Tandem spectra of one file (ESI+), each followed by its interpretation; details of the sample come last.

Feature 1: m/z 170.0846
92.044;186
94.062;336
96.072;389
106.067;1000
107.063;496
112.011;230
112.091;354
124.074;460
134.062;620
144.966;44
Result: Neutral losses: 2 H2O to 134.062, CH2O2 + H2O to 106.067. Retention 2.1 min.

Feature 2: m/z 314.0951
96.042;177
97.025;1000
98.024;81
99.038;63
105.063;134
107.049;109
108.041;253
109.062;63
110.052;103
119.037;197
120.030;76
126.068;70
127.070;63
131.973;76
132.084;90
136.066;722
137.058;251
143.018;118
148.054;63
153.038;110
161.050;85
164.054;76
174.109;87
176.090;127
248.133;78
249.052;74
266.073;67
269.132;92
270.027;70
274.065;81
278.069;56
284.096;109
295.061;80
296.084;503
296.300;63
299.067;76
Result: Neutral losses: H2O to 296.084. Low-mass fragments fit 98.024 C4H4NO2+. Retention 2.1 min.

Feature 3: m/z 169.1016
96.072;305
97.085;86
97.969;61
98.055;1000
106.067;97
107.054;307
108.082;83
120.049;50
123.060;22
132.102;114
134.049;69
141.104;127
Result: Neutral losses: CO to 141.104. Retention 3.8 min.

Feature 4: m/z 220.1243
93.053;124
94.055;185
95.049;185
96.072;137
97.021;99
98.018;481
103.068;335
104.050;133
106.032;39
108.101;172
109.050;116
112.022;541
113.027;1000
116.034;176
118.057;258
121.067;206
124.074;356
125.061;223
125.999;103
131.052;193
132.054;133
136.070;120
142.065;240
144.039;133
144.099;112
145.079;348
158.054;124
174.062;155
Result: Low-mass fragments fit 93.053 C3H9O3+. Retention 4.1 min.

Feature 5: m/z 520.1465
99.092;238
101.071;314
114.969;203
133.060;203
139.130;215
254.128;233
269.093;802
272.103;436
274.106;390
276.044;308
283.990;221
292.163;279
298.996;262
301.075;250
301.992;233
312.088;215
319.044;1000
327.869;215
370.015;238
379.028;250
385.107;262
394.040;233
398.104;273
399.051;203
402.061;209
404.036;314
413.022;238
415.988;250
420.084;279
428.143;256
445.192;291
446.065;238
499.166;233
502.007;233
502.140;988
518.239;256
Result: Low-mass fragments fit 101.071 C4H9N2O+, 99.092 C5H11N2+. Retention 4.1 min.

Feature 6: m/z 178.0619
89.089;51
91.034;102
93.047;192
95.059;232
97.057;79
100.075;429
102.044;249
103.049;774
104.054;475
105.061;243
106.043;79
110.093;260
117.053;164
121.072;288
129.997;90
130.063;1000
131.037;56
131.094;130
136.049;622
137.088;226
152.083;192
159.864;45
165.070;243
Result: Neutral losses: C2H2O to 136.049. Retention 4.4 min.

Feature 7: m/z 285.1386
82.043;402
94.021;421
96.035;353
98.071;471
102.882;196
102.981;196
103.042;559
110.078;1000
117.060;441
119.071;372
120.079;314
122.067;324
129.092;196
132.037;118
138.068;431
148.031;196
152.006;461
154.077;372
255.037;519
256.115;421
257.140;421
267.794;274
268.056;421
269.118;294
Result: Best ion formula, uncertain: C15H17N4O2+. This scan alone may not settle the call. Retention 4.4 min.

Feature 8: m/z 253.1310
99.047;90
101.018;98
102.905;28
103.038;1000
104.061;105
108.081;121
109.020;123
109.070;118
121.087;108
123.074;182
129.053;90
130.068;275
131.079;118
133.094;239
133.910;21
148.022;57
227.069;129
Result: Neutral losses: C5H8O4 to 121.087. Low-mass fragments fit 103.038 C4H7O3+. Retention 4.8 min.

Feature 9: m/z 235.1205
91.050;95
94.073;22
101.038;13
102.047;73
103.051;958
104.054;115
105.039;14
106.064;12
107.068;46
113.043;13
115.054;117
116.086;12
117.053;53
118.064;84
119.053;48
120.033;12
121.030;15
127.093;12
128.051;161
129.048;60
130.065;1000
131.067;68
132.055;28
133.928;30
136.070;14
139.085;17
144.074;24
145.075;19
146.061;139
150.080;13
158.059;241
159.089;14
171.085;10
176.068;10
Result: Candidate ion formulas, none certain: C11H15N4O2+ (75% of fragment height). Under C11H15N4O2+: assigned ions: 158.059 C10H8NO+, 146.061 C9H8NO+, 130.065 C9H8N+, 118.064 C8H8N+, 115.054 C9H7+, 103.051 C3H7N2O2+, 91.050 C2H7N2O2+. Retention 5.0 min.

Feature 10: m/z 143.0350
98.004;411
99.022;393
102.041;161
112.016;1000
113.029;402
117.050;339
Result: Best ion formula, uncertain: C6H7O4+. Some main peaks are unassigned, so the spectrum may be mixed. Retention 5.1 min.

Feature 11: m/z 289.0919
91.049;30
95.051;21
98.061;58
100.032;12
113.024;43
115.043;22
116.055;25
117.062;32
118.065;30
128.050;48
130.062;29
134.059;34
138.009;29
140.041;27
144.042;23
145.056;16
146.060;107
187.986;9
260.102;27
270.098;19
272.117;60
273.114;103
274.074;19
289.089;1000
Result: Low-mass fragments fit 113.024 C5H5O3+, 98.061 C5H8NO+. Retention 5.1 min.

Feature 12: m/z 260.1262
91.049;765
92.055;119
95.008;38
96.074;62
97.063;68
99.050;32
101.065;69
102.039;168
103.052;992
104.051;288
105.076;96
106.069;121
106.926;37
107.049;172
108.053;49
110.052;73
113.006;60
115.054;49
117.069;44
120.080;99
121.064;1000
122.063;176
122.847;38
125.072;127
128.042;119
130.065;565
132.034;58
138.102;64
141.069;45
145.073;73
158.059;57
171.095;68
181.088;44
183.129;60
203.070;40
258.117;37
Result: Candidate ion formulas, none certain: C10H18N3O5+ (67% of fragment height). Low-mass fragments fit 125.072 C6H9N2O+. Retention 5.2 min.

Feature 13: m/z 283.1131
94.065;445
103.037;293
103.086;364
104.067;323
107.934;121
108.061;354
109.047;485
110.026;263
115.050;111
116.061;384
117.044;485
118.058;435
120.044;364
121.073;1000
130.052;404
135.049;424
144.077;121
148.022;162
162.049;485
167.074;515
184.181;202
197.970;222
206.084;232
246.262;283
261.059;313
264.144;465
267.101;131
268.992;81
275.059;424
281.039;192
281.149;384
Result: Low-mass fragments fit 109.047 C3H9O4+, 103.086 C4H11N2O+, 103.037 C4H7O3+. Retention 5.2 min.

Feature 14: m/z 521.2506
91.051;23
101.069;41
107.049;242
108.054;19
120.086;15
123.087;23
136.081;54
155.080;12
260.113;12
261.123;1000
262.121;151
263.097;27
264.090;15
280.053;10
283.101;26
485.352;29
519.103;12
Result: Not annotated. Retention 5.3 min.

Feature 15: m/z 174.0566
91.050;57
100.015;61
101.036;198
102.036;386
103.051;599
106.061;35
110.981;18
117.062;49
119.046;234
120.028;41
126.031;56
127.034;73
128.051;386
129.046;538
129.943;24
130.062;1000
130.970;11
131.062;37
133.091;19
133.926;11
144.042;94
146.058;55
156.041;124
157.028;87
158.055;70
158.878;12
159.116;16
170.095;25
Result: The ion is C10H8NO2+. Some main peaks are unassigned, so the spectrum may be mixed. Retention 5.3 min.

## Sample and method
Organism or sample type: Streptomyces
Instrument: micrOTOF-Q II
Sample metadata: insecticidal activity class: A; material: bacterial culture extract; extract: ethyl acetate; method: C18 reverse phase, ESI positive, micrOTOF-Q II; medium: A1 liquid medium
Data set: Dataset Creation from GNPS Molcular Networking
